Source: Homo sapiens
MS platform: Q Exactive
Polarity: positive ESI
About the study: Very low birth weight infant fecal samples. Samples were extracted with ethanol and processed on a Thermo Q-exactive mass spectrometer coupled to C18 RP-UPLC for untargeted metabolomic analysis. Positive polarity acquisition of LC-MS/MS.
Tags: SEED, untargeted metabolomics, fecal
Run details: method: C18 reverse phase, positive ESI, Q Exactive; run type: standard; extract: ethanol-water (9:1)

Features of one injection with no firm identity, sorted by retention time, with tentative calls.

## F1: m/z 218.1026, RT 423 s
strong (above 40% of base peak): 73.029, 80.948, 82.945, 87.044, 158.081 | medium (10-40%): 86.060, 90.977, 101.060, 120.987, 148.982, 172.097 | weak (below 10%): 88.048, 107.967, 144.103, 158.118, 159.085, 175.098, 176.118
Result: C9H16NO5+; most likely C9H15NO5 as [M+H]+. No structure assigned. Estimated probability 0.82.
Fragment ions: 73.029 C3H5O2+ | 86.060 C4H8NO+ | 87.044 C4H7O2+ | 101.060 C5H9O2+ | 158.081 C7H12NO3+ (loss of C2H4O2) | 172.097 C8H14NO3+ (loss of CH2O2) | 175.098 C8H15O4+ (loss of HNCO)
Possible structures for C9H15NO5 [M+H]+ (probability): 2-[2-acetyloxyethyl(formyl)amino]ethyl acetate, CC(=O)OCCN(C=O)CCOC(C)=O (0.11) | something else (0.89)

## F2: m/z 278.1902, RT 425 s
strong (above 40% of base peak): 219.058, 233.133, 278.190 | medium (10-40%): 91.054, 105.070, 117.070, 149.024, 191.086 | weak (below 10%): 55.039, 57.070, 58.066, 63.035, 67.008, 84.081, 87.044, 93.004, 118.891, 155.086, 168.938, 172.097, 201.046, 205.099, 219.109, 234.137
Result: Composition C20H24N+; not identified further. Likely class: Dibenzocycloheptenes. Estimated probability 1.00.
Fragment ions: 57.070 C4H9+ | 58.066 C3H8N+ | 84.081 C5H10N+ | 91.054 C7H7+ | 105.070 C8H9+ | 117.070 C9H9+ | 155.086 C12H11+ | 191.086 C15H11+ (loss of C5H13N) | 233.133 C18H17+ (loss of C2H7N) | 278.190 C20H24N+ (precursor)

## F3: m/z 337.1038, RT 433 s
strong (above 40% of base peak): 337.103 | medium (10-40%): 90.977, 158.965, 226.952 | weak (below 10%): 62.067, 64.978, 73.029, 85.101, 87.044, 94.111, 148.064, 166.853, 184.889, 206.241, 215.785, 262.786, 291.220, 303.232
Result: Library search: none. Formula: undetermined. By mass alone: 87.044 C4H7O2+, 85.101 C6H13+, 73.029 C3H5O2+.

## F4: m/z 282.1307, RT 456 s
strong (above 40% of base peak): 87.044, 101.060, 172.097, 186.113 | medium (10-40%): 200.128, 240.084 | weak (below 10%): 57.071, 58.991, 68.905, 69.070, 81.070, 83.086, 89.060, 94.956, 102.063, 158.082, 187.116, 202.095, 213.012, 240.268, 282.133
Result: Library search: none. Formula: undetermined. Neutral losses: C3H6 to 240.084. By mass alone: 89.060 C4H9O2+, 87.044 C4H7O2+, 83.086 C6H11+, 69.070 C5H9+, 57.071 C4H9+.

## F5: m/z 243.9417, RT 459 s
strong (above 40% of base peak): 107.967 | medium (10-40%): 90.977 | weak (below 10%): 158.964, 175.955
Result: Reads as inorganic or metal-containing ion. Estimated probability 0.80.

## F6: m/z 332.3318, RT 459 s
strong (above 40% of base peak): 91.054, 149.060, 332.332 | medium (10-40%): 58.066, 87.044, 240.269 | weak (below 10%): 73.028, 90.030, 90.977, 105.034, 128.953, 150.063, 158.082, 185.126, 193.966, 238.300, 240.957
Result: Composition C23H42N+; not identified further.

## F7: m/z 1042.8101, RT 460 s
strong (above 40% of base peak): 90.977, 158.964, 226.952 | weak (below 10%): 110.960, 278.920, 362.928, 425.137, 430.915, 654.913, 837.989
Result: Probably not a sample metabolite as such: salt cluster ion, C15H11O26F6Na14+. Estimated probability 0.90.

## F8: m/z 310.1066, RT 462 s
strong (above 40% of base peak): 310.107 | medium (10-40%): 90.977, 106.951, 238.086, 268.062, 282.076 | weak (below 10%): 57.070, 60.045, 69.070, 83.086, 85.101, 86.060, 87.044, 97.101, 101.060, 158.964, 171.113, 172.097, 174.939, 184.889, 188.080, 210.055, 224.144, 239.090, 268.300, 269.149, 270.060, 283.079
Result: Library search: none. Formula: undetermined. Neutral losses: C2H4 to 282.076. By mass alone: 87.044 C4H7O2+, 86.060 C4H8NO+.

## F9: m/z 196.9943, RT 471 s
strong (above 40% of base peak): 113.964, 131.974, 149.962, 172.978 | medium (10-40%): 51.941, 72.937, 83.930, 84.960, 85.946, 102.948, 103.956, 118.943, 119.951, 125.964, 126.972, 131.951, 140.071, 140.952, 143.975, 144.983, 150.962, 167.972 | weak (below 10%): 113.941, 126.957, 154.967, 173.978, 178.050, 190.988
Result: Reads as inorganic or metal-containing ion. Estimated probability 0.80.

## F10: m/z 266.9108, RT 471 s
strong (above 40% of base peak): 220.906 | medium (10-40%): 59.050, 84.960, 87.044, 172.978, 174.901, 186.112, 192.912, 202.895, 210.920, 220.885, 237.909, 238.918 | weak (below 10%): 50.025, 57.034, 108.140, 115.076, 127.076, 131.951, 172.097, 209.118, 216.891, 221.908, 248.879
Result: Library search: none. Formula: undetermined. Neutral losses: CO to 238.918, CH2O2 to 220.906, CH2O2 + H2O to 202.895, C2H2O3 to 192.912. By mass alone: 59.050 C3H7O+, 57.034 C3H5O+.

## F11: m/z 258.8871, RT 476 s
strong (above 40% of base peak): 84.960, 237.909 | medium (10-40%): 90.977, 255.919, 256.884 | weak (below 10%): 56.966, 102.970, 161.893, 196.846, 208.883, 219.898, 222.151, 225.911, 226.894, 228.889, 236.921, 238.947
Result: Reads as inorganic or metal-containing ion. Estimated probability 0.80.

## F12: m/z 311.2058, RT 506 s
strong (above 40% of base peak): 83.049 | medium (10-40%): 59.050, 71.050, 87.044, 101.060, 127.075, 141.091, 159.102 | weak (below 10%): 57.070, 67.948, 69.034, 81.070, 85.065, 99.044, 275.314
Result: Ion formula probably C14H31O7+. Estimated probability 0.64.
Fragment ions: 57.070 C4H9+ | 59.050 C3H7O+ | 69.034 C4H5O+ | 71.050 C4H7O+ | 81.070 C6H9+ | 83.049 C5H7O+ | 85.065 C5H9O+ | 87.044 C4H7O2+ | 99.044 C5H7O2+ | 101.060 C5H9O2+ | 127.075 C7H11O2+ | 141.091 C8H13O2+ | 159.102 C8H15O3+
Possible structures for C14H30O7 [M+H]+ (probability): CC(O)COCC(CO)(COCC(C)O)COCC(C)O (0.16) | something else (0.84)

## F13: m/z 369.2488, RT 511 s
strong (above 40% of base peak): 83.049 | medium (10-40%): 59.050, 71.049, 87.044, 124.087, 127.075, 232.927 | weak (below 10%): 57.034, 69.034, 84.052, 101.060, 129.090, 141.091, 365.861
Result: Ion formula probably C17H37O8+. Estimated probability 0.58.
Fragment ions: 57.034 C3H5O+ | 59.050 C3H7O+ | 69.034 C4H5O+ | 71.049 C4H7O+ | 83.049 C5H7O+ | 87.044 C4H7O2+ | 101.060 C5H9O2+ | 127.075 C7H11O2+ | 129.090 C7H13O2+ | 141.091 C8H13O2+
Possible structures for C17H36O8 [M+H]+ (probability): OCCCOCC(COCCCO)(COCCCO)COCCCO (0.13) | pentaerythritol propoxylate (5/4 PO/OH), CC(O)COCC(COCC(C)O)(COCC(C)O)COCC(C)O (0.13) | something else (0.74)

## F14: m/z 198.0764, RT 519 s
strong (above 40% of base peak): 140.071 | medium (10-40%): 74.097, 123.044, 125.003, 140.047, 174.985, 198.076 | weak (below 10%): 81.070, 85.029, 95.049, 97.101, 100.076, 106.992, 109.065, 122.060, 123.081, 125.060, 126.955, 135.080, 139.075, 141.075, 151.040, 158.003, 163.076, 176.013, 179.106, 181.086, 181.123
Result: C9H12NO4+; most likely C9H11NO4 as [M+H]+. No structure assigned. Estimated probability 0.80.
Fragment ions: 95.049 C6H7O+ | 100.076 C5H10NO+ (loss of C4H2O3) | 122.060 C7H8NO+ (loss of C2H4O3) | 123.044 C7H7O2+ (loss of C2H5NO2) | 139.075 C8H11O2+ (loss of CHNO2) | 140.071 C7H10NO2+ (loss of C2H2O2) | 198.076 C9H12NO4+ (precursor)
